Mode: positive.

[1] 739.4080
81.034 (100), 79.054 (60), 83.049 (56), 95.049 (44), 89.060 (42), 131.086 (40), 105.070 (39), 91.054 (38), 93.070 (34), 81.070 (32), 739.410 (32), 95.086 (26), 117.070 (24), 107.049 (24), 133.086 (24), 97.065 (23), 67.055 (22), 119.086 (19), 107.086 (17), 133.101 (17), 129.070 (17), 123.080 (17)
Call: Likely formula C33H64O16 ([M+Na]+, ion C33H64NaO16+). This ion alone may not settle the call. Estimated probability 0.76. It comes off at 251 s.
Annotated peaks: 67.055 = C5H7+ | 79.054 = C6H7+ | 81.034 = C5H5O+ | 81.070 = C6H9+ | 83.049 = C5H7O+ | 89.060 = C4H9O2+ | 91.054 = C7H7+ | 93.070 = C7H9+ | 95.049 = C6H7O+ | 95.086 = C7H11+ | 97.065 = C6H9O+ | 105.070 = C8H9+ | 107.049 = C7H7O+ | 107.086 = C8H11+ | 117.070 = C9H9+ | 119.086 = C9H11+ | 123.080 = C8H11O+ | 129.070 = C10H9+ | 131.086 = C10H11+ | 739.410 = C33H64NaO16+ precursor

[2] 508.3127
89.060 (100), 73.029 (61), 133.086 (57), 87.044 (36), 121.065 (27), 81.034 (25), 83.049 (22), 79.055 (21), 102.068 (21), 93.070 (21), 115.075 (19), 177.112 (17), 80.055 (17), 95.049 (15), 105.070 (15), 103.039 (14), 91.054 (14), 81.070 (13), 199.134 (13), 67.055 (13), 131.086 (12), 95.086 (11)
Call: Likely formula C24H42O10 ([M+NH4]+, ion C24H46NO10+). Estimated probability 0.88. It comes off at 249 s.
Annotated peaks: 67.055 = C5H7+ | 73.029 = C3H5O2+ | 79.055 = C6H7+ | 81.034 = C5H5O+ | 81.070 = C6H9+ | 83.049 = C5H7O+ | 87.044 = C4H7O2+ | 89.060 = C4H9O2+ | 91.054 = C7H7+ | 93.070 = C7H9+ | 95.049 = C6H7O+ | 95.086 = C7H11+ | 103.039 = C4H7O3+ | 105.070 = C8H9+ | 115.075 = C6H11O2+ | 121.065 = C8H9O+ | 131.086 = C10H11+ | 199.134 = C11H19O3+

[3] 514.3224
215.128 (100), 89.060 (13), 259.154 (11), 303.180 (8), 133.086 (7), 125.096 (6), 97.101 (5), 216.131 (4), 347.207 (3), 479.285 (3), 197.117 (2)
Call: Likely formula C23H44O11 ([M+NH4]+, ion C23H48NO11+). Estimated probability 0.87. It comes off at 238 s.
Annotated peaks: 89.060 = C4H9O2+ | 97.101 = C7H13+ | 125.096 = C8H13O+ | 215.128 = C11H19O4+ | 259.154 = C13H23O5+
Chance of each structure for C23H44O11 [M+NH4]+: O=C(O)CCCCCCCC(=O)OCCOCCOCCOCCOCCOCCOCCO (in silico): 0.15 | O=C(CCCCCCCC(=O)OCCOCCOCCOCCO)OCCOCCOCCO (in silico): 0.07 | none of these: 0.78

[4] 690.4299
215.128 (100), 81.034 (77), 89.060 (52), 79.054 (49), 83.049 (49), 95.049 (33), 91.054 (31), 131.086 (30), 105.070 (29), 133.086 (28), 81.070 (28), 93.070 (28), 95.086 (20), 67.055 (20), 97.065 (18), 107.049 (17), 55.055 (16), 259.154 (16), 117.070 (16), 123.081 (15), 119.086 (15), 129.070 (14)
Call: Formula candidates: C35H61N3NaO9+ (score 0.12, explains 100%). Small ions: 131.086 C10H11+, 129.070 C10H9+, 123.081 C8H11O+, 119.086 C9H11+, 117.070 C9H9+, 107.049 C7H7O+, 105.070 C8H9+, 97.065 C6H9O+, 95.086 C7H11+, 95.049 C6H7O+, 93.070 C7H9+, 91.054 C7H7+, 89.060 C4H9O2+, 83.049 C5H7O+, 81.070 C6H9+, 81.034 C5H5O+, 79.054 C6H7+, 67.055 C5H7+, 55.055 C4H7+. Commonly read as 91.054 (benzyl or tropylium), 89.060 (polyethylene glycol unit), though other structures fit. It comes off at 250 s.

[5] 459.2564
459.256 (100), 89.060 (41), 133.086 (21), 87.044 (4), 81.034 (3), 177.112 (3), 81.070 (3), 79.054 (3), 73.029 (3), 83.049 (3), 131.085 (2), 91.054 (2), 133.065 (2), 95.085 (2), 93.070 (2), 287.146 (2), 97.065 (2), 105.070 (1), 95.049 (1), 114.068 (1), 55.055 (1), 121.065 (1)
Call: Formula candidates: C21H40NaO9+ (score 0.20, explains 100%). Small ions: 131.085 C10H11+, 91.054 C7H7+, 89.060 C4H9O2+, 87.044 C4H7O2+, 83.049 C5H7O+, 81.070 C6H9+, 81.034 C5H5O+, 79.054 C6H7+, 73.029 C3H5O2+. Commonly read as 89.060 (polyethylene glycol unit), though other structures fit. It comes off at 248 s.

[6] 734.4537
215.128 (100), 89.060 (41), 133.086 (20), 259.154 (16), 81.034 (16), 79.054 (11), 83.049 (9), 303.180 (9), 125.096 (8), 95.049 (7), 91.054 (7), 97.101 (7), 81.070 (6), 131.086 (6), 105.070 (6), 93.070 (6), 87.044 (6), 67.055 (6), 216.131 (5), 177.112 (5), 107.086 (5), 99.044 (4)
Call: Likely formula C33H64O16 ([M+NH4]+, ion C33H68NO16+). This scan alone may not settle the call. Estimated probability 0.77. It comes off at 250 s.
Annotated peaks: 67.055 = C5H7+ | 79.054 = C6H7+ | 81.034 = C5H5O+ | 81.070 = C6H9+ | 83.049 = C5H7O+ | 87.044 = C4H7O2+ | 89.060 = C4H9O2+ | 91.054 = C7H7+ | 93.070 = C7H9+ | 95.049 = C6H7O+ | 97.101 = C7H13+ | 99.044 = C5H7O2+ | 105.070 = C8H9+ | 107.086 = C8H11+ | 125.096 = C8H13O+ | 131.086 = C10H11+ | 215.128 = C11H19O4+ | 259.154 = C13H23O5+ | 303.180 = C15H27O6+

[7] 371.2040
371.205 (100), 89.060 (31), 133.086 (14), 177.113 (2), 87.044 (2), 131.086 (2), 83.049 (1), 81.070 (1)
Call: Formula candidates: C17H32NaO7+ (score 0.33, explains 100%). Small ions: 131.086 C10H11+, 89.060 C4H9O2+, 87.044 C4H7O2+. Commonly read as 89.060 (polyethylene glycol unit), though other structures fit. It comes off at 239 s.

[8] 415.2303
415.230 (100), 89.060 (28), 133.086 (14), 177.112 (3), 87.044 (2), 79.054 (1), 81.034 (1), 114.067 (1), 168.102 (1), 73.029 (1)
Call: Formula candidates: C19H36NaO8+ (score 0.10, explains 92%). Small ions: 89.060 C4H9O2+, 87.044 C4H7O2+. Commonly read as 89.060 (polyethylene glycol unit), though other structures fit. It comes off at 245 s.

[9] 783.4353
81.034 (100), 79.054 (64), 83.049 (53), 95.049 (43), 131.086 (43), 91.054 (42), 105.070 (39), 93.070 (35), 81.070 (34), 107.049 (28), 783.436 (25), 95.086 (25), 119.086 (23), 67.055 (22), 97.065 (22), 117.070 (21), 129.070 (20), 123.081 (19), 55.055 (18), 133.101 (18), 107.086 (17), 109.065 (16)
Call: Tentative composition C35H68NaO17+. This ion alone may not settle the call. Estimated probability 0.70. It comes off at 252 s.
Annotated peaks: 55.055 = C4H7+ | 67.055 = C5H7+ | 79.054 = C6H7+ | 81.034 = C5H5O+ | 81.070 = C6H9+ | 83.049 = C5H7O+ | 91.054 = C7H7+ | 93.070 = C7H9+ | 95.049 = C6H7O+ | 95.086 = C7H11+ | 97.065 = C6H9O+ | 105.070 = C8H9+ | 107.049 = C7H7O+ | 107.086 = C8H11+ | 109.065 = C7H9O+ | 117.070 = C9H9+ | 119.086 = C9H11+ | 123.081 = C8H11O+ | 129.070 = C10H9+ | 131.086 = C10H11+ | 783.436 = C35H68NaO17+ precursor

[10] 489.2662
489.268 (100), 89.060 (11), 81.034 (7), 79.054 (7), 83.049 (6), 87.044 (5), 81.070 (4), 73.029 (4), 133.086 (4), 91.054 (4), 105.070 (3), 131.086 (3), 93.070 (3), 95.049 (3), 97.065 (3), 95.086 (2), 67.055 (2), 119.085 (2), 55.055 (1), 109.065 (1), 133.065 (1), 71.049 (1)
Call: Tentative composition C22H42NaO10+. This ion alone may not settle the call. Estimated probability 0.66. It comes off at 253 s.
Annotated peaks: 55.055 = C4H7+ | 67.055 = C5H7+ | 71.049 = C4H7O+ | 73.029 = C3H5O2+ | 79.054 = C6H7+ | 81.034 = C5H5O+ | 81.070 = C6H9+ | 83.049 = C5H7O+ | 87.044 = C4H7O2+ | 89.060 = C4H9O2+ | 91.054 = C7H7+ | 93.070 = C7H9+ | 95.049 = C6H7O+ | 95.086 = C7H11+ | 97.065 = C6H9O+ | 105.070 = C8H9+ | 109.065 = C7H9O+ | 119.085 = C9H11+ | 131.086 = C10H11+ | 133.065 = C9H9O+ | 489.268 = C22H42NaO10+ precursor

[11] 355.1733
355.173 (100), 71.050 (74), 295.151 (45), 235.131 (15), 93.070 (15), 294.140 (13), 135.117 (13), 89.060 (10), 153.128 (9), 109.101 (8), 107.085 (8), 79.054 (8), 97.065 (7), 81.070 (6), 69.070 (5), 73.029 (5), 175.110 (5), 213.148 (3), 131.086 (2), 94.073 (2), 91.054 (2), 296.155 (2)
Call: Likely formula C16H28O7 ([M+Na]+, ion C16H28NaO7+). Estimated probability 0.82. It comes off at 251 s.
Annotated peaks: 69.070 = C5H9+ | 71.050 = C4H7O+ | 73.029 = C3H5O2+ | 79.054 = C6H7+ | 81.070 = C6H9+ | 89.060 = C4H9O2+ | 93.070 = C7H9+ | 97.065 = C6H9O+ | 107.085 = C8H11+ | 109.101 = C8H13+ | 135.117 = C10H15+ | 153.128 = C10H17O+ | 175.110 = C10H16NaO+ | 235.131 = C12H20NaO3+ | 295.151 = C14H24NaO5+ (loss of C2H4O2) | 355.173 = C16H28NaO7+ precursor

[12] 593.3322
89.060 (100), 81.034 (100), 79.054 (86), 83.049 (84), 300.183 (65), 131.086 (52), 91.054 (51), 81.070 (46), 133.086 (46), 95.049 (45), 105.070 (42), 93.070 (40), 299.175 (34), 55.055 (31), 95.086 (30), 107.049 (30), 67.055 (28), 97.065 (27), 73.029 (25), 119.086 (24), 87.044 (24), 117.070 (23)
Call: Tentative composition C33H45N4O6+. This ion alone may not settle the call. Estimated probability 0.70. It comes off at 247 s.
Annotated peaks: 55.055 = C4H7+ | 67.055 = C5H7+ | 73.029 = C3H5O2+ | 79.054 = C6H7+ | 81.034 = C5H5O+ | 81.070 = C6H9+ | 83.049 = C5H7O+ | 87.044 = C4H7O2+ | 91.054 = C7H7+ | 93.070 = C7H9+ | 95.049 = C6H7O+ | 95.086 = C7H11+ | 97.065 = C6H9O+ | 105.070 = C8H9+ | 107.049 = C7H7O+ | 117.070 = C9H9+ | 119.086 = C9H11+ | 131.086 = C10H11+ | 299.175 = C18H23N2O2+ | 300.183 = C18H24N2O2+•

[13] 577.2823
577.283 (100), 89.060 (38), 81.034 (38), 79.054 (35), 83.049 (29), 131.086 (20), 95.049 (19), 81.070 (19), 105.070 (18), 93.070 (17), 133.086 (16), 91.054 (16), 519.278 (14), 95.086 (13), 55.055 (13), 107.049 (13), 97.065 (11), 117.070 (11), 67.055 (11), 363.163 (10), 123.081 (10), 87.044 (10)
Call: Likely formula C25H46O13 ([M+Na]+, ion C25H46NaO13+). This ion alone may not settle the call. Estimated probability 0.83. It comes off at 244 s.
Annotated peaks: 55.055 = C4H7+ | 67.055 = C5H7+ | 79.054 = C6H7+ | 81.034 = C5H5O+ | 81.070 = C6H9+ | 83.049 = C5H7O+ | 87.044 = C4H7O2+ | 89.060 = C4H9O2+ | 91.054 = C7H7+ | 93.070 = C7H9+ | 95.049 = C6H7O+ | 95.086 = C7H11+ | 97.065 = C6H9O+ | 105.070 = C8H9+ | 107.049 = C7H7O+ | 117.070 = C9H9+ | 123.081 = C8H11O+ | 131.086 = C10H11+ | 363.163 = C14H28NaO9+ | 519.278 = C23H44NaO11+ (loss of C2H2O2) | 577.283 = C25H46NaO13+ precursor

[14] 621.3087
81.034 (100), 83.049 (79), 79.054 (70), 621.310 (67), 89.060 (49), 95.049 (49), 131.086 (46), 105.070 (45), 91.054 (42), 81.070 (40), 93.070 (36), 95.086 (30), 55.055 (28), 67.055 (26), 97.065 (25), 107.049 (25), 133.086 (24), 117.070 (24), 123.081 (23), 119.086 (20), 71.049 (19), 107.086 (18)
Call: Formula candidates: C29H49O14+ (score 0.30, explains 100%); C33H49O9S+ (score 0.11, explains 100%). Small ions: 131.086 C10H11+, 123.081 C8H11O+, 119.086 C9H11+, 117.070 C9H9+, 107.086 C8H11+, 107.049 C7H7O+, 105.070 C8H9+, 97.065 C6H9O+, 95.086 C7H11+, 95.049 C6H7O+, 93.070 C7H9+, 91.054 C7H7+, 89.060 C4H9O2+, 83.049 C5H7O+, 81.070 C6H9+, 81.034 C5H5O+, 79.054 C6H7+, 71.049 C4H7O+, 67.055 C5H7+, 55.055 C4H7+. Commonly read as 91.054 (benzyl or tropylium), 89.060 (polyethylene glycol unit), though other structures fit. It comes off at 247 s.

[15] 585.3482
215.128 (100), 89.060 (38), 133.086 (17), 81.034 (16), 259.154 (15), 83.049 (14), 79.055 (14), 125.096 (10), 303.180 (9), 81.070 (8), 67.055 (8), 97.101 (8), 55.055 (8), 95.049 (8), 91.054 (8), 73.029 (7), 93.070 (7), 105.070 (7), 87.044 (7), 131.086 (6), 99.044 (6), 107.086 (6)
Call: Likely formula C27H52O13 ([M+H]+, ion C27H53O13+). This scan alone may not settle the call. Estimated probability 0.88. It comes off at 244 s.
Annotated peaks: 55.055 = C4H7+ | 67.055 = C5H7+ | 73.029 = C3H5O2+ | 79.055 = C6H7+ | 81.034 = C5H5O+ | 81.070 = C6H9+ | 83.049 = C5H7O+ | 87.044 = C4H7O2+ | 89.060 = C4H9O2+ | 91.054 = C7H7+ | 93.070 = C7H9+ | 95.049 = C6H7O+ | 97.101 = C7H13+ | 99.044 = C5H7O2+ | 105.070 = C8H9+ | 107.086 = C8H11+ | 125.096 = C8H13O+ | 131.086 = C10H11+ | 215.128 = C11H19O4+ | 259.154 = C13H23O5+ | 303.180 = C15H27O6+
Chance of each structure for C27H52O13 [M+H]+: O=C(O)CCCCCCCC(=O)OCCOCCOCCOCCOCCOCCOCCOCCOCCO (in silico): 0.07 | O=C(CCCCCCCC(=O)OCCOCCOCCOCCOCCO)OCCOCCOCCOCCO (in silico): 0.07 | none of these: 0.86

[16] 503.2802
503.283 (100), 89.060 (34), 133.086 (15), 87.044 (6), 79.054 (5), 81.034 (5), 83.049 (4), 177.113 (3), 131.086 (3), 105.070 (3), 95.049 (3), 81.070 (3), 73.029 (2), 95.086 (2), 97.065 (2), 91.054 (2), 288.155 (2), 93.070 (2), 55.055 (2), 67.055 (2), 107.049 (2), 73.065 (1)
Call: Small ions: 131.086 C10H11+, 107.049 C7H7O+, 105.070 C8H9+, 97.065 C6H9O+, 95.086 C7H11+, 95.049 C6H7O+, 93.070 C7H9+, 91.054 C7H7+, 89.060 C4H9O2+, 87.044 C4H7O2+, 83.049 C5H7O+, 81.070 C6H9+, 81.034 C5H5O+, 79.054 C6H7+, 73.029 C3H5O2+, 67.055 C5H7+, 55.055 C4H7+. Commonly read as 89.060 (polyethylene glycol unit), though other structures fit. It comes off at 252 s.

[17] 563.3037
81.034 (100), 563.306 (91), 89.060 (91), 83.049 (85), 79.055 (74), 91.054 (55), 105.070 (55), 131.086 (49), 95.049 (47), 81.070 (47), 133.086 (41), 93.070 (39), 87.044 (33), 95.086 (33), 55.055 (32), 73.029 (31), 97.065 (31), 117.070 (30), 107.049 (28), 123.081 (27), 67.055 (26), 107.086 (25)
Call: Likely formula C25H48O12 ([M+Na]+, ion C25H48NaO12+). This ion alone may not settle the call. Estimated probability 0.90. It comes off at 243 s.
Annotated peaks: 55.055 = C4H7+ | 67.055 = C5H7+ | 73.029 = C3H5O2+ | 79.055 = C6H7+ | 81.034 = C5H5O+ | 81.070 = C6H9+ | 83.049 = C5H7O+ | 87.044 = C4H7O2+ | 89.060 = C4H9O2+ | 91.054 = C7H7+ | 93.070 = C7H9+ | 95.049 = C6H7O+ | 95.086 = C7H11+ | 97.065 = C6H9O+ | 105.070 = C8H9+ | 107.049 = C7H7O+ | 107.086 = C8H11+ | 117.070 = C9H9+ | 123.081 = C8H11O+ | 131.086 = C10H11+ | 563.306 = C25H48NaO12+ precursor

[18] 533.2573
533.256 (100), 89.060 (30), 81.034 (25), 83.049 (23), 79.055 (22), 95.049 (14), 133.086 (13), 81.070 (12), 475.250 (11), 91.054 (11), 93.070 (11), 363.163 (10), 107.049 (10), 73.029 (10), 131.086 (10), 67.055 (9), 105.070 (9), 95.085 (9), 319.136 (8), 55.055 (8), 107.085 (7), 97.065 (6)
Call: Formula candidates: C23H42NaO12+ (score 0.21, explains 100%); C29H41O7S+ (score 0.13, explains 100%). Small ions: 131.086 C10H11+, 107.085 C8H11+, 107.049 C7H7O+, 105.070 C8H9+, 97.065 C6H9O+, 95.085 C7H11+, 95.049 C6H7O+, 93.070 C7H9+, 91.054 C7H7+, 89.060 C4H9O2+, 83.049 C5H7O+, 81.070 C6H9+, 81.034 C5H5O+, 79.055 C6H7+, 73.029 C3H5O2+, 67.055 C5H7+, 55.055 C4H7+. Commonly read as 91.054 (benzyl or tropylium), 89.060 (polyethylene glycol unit), though other structures fit. It comes off at 242 s.

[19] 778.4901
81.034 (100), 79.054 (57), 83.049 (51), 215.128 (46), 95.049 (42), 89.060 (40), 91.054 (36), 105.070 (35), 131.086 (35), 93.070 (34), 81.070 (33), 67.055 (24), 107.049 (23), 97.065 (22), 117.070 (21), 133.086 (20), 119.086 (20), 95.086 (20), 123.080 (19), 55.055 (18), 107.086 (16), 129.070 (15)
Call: Small ions: 131.086 C10H11+, 129.070 C10H9+, 123.080 C8H11O+, 119.086 C9H11+, 117.070 C9H9+, 107.086 C8H11+, 107.049 C7H7O+, 105.070 C8H9+, 97.065 C6H9O+, 95.086 C7H11+, 95.049 C6H7O+, 93.070 C7H9+, 91.054 C7H7+, 89.060 C4H9O2+, 83.049 C5H7O+, 81.070 C6H9+, 81.034 C5H5O+, 79.054 C6H7+, 67.055 C5H7+, 55.055 C4H7+. Commonly read as 91.054 (benzyl or tropylium), 89.060 (polyethylene glycol unit), though other structures fit. It comes off at 254 s.

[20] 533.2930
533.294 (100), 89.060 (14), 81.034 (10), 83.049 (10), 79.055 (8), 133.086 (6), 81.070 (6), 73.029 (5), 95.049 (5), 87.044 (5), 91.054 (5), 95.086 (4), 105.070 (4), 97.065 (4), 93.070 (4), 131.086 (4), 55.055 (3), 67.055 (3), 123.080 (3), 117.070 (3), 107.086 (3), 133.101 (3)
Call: Likely formula C24H46O11 ([M+Na]+, ion C24H46NaO11+). This ion alone may not settle the call. Estimated probability 0.75. It comes off at 255 s.
Annotated peaks: 55.055 = C4H7+ | 67.055 = C5H7+ | 73.029 = C3H5O2+ | 79.055 = C6H7+ | 81.034 = C5H5O+ | 81.070 = C6H9+ | 83.049 = C5H7O+ | 87.044 = C4H7O2+ | 89.060 = C4H9O2+ | 91.054 = C7H7+ | 93.070 = C7H9+ | 95.049 = C6H7O+ | 95.086 = C7H11+ | 97.065 = C6H9O+ | 105.070 = C8H9+ | 107.086 = C8H11+ | 117.070 = C9H9+ | 123.080 = C8H11O+ | 131.086 = C10H11+ | 533.294 = C24H46NaO11+ precursor

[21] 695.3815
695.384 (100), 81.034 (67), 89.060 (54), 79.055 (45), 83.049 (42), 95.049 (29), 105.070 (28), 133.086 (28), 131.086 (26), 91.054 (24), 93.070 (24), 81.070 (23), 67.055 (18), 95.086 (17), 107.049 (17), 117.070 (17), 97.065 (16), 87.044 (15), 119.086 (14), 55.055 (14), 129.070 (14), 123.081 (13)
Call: Likely formula C31H60O15 ([M+Na]+, ion C31H60NaO15+). This ion alone may not settle the call. Estimated probability 0.89. It comes off at 248 s.
Annotated peaks: 55.055 = C4H7+ | 67.055 = C5H7+ | 79.055 = C6H7+ | 81.034 = C5H5O+ | 81.070 = C6H9+ | 83.049 = C5H7O+ | 87.044 = C4H7O2+ | 89.060 = C4H9O2+ | 91.054 = C7H7+ | 93.070 = C7H9+ | 95.049 = C6H7O+ | 95.086 = C7H11+ | 97.065 = C6H9O+ | 105.070 = C8H9+ | 107.049 = C7H7O+ | 117.070 = C9H9+ | 119.086 = C9H11+ | 123.081 = C8H11O+ | 129.070 = C10H9+ | 131.086 = C10H11+ | 695.384 = C31H60NaO15+ precursor

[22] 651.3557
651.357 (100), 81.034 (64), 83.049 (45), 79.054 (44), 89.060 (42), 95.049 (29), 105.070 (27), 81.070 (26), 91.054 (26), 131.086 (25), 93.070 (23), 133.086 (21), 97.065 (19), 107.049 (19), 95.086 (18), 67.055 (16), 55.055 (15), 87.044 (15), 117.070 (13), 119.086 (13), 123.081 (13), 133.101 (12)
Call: Likely formula C29H56O14 ([M+Na]+, ion C29H56NaO14+). This ion alone may not settle the call. Estimated probability 0.89. It comes off at 246 s.
Annotated peaks: 55.055 = C4H7+ | 67.055 = C5H7+ | 79.054 = C6H7+ | 81.034 = C5H5O+ | 81.070 = C6H9+ | 83.049 = C5H7O+ | 87.044 = C4H7O2+ | 89.060 = C4H9O2+ | 91.054 = C7H7+ | 93.070 = C7H9+ | 95.049 = C6H7O+ | 95.086 = C7H11+ | 97.065 = C6H9O+ | 105.070 = C8H9+ | 107.049 = C7H7O+ | 117.070 = C9H9+ | 119.086 = C9H11+ | 123.081 = C8H11O+ | 131.086 = C10H11+ | 651.357 = C29H56NaO14+ precursor

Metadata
Organism or sample type: Homo sapiens
Mass spectrometer: Q Exactive
Preparation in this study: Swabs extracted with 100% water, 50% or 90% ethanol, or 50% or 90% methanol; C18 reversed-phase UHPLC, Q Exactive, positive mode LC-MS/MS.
Material: feces
Method: C18 RP-UHPLC Q Exactive positive
Extract: 90% ethanol
Swab type: S1
Data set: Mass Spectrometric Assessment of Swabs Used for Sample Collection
